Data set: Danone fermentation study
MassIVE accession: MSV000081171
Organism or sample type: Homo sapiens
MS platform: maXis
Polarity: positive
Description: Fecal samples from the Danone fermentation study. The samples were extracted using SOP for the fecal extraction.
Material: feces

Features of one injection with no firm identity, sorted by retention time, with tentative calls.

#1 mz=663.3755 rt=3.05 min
149.0622 : 853
177.0479 : 635
181.0512 : 4167
182.0546 : 1250
206.1167 : 4702 (C12H16NO2+)
207.1197 : 1111
209.0849 : 734
235.1475 : 774 (C18H19+)
307.1475 : 833 (C24H19+)
337.1090 : 3154 (C21H13N4O+)
338.0899 : 674 (C18H14N2O5+•)
343.1112 : 1310 (C26H15O+)
344.1096 : 714 (C16H16N4O5+•)
349.1545 : 1151 (C21H21N2O3+)
349.2081 : 1131 (C14H29N4O6+)
351.1435 : 674
351.1782 : 3313
351.2161 : 933
352.1885 : 1031
416.1672 : 833 (C20H24N4O6+•)
439.1818 : 1071
446.7250 : 754
551.5886 : 674
577.1572 : 655
603.6965 : 754
633.1425 : 734
661.0638 : 674
663.3729 : 10000 (C37H51N4O7+ precursor)
Annotation: Best ion formula, uncertain: C37H51N4O7+. A better scan would help confirm this. Estimated probability 0.62.

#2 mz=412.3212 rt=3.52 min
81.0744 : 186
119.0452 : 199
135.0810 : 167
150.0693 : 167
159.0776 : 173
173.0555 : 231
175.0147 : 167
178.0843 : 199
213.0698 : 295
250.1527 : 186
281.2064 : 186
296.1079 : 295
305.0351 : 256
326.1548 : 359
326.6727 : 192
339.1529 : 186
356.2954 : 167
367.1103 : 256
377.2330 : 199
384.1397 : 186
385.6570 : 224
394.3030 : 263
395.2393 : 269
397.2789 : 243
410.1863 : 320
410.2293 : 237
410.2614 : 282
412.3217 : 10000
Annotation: Best ion formula, uncertain: C27H42NO2+.

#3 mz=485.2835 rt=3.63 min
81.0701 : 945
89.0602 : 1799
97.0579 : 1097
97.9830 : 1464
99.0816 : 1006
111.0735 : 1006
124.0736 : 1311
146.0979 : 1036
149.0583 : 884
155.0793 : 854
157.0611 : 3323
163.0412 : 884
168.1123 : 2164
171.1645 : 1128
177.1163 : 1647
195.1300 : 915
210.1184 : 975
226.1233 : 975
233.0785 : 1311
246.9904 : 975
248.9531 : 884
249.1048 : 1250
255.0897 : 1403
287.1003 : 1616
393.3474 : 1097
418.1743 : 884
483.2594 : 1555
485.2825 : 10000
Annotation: Low-mass fragments fit 168.1123 C8H14N3O+, 89.0602 C4H9O2+, 81.0701 C6H9+. Commonly read as 89.0602 (polyethylene glycol unit), though other structures fit.

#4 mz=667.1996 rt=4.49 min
118.0024 : 952
127.0819 : 1261
149.0964 : 897 (C10H13O+)
151.9319 : 1372
303.1552 : 1204 (C16H24NaO4+)
306.1212 : 952
315.0531 : 980 (C7H16NaO12+)
328.2191 : 952
335.2165 : 1093
337.0571 : 1036
337.1054 : 9189
338.1050 : 1681
352.2212 : 924
353.0962 : 10000
353.2294 : 1261
354.0778 : 1625
354.1007 : 2157
355.1093 : 1569
395.0714 : 1093 (C19H16NaO8+)
421.1709 : 952 (C18H29O11+)
437.2119 : 1121
450.1101 : 1316 (C19H23NaO11+•)
577.1815 : 897
627.3916 : 7368
628.3882 : 2408
629.3825 : 924
665.3099 : 1316
665.3679 : 1093
Annotation: Best ion formula, uncertain: C32H36NaO14+. Estimated probability 0.83.

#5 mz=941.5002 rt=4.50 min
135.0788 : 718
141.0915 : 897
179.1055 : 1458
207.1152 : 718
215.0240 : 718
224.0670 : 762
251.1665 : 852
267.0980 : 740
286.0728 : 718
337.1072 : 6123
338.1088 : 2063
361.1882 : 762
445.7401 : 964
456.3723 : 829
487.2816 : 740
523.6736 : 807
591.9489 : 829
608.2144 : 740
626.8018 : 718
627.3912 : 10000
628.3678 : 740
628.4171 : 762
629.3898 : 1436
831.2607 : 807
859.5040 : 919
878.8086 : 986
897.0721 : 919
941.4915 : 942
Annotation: Low-mass fragments fit 141.0915 C8H13O2+.

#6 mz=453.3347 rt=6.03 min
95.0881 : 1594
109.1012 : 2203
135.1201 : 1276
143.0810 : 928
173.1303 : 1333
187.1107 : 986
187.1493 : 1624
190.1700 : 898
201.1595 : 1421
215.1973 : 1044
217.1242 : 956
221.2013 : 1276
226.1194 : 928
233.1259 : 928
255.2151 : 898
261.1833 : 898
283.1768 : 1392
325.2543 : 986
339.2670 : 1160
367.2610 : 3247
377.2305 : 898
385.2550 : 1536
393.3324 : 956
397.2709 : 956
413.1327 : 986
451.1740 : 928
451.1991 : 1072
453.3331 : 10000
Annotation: Best ion formula, uncertain: C30H45O3+.

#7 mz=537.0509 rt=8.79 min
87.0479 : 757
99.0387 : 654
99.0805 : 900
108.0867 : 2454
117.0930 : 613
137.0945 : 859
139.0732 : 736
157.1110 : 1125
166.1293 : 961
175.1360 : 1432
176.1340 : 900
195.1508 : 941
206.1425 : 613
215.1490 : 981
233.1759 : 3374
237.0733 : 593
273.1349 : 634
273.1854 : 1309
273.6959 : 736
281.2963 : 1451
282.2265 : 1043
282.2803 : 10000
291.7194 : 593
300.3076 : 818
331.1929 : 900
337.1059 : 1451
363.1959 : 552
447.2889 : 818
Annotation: Low-mass fragments fit 99.0805 C6H11O+.

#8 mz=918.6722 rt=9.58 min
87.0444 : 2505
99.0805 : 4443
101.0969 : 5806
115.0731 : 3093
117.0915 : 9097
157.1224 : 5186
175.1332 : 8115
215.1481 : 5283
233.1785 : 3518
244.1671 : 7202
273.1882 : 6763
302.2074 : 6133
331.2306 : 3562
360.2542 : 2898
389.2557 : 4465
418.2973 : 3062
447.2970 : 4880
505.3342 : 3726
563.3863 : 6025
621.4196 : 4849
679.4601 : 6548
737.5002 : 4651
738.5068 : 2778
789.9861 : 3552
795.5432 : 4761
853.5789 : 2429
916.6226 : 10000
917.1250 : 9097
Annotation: Low-mass fragments fit 157.1224 C9H17O2+, 117.0915 C6H13O2+, 99.0805 C6H11O+, 87.0444 C4H7O2+.
